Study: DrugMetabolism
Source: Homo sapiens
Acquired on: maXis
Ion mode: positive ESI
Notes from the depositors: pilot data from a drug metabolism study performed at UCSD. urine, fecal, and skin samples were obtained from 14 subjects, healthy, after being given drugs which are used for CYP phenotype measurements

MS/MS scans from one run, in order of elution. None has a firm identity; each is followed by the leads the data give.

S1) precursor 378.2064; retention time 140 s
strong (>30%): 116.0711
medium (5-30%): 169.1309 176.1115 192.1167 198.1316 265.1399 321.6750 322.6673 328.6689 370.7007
By mass alone: 116.0711 C5H10NO2+. Formula: undetermined. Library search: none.

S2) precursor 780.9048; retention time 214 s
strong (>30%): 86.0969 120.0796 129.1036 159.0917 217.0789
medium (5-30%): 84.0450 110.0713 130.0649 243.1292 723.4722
By mass alone: 130.0649 C9H8N+, 86.0969 C5H12N+, 84.0450 C4H6NO+. Commonly read as 130.0649 (indole methylene), 86.0969 (leucine or isoleucine immonium), 84.0450 (glutamate or glutamine fragment), though other structures fit. Formula: undetermined. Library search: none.

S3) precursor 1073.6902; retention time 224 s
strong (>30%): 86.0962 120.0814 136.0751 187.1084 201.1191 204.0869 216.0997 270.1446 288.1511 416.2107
By mass alone: 86.0962 C5H12N+. Commonly read as 86.0962 (leucine or isoleucine immonium), though other structures fit. Formula: undetermined. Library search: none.
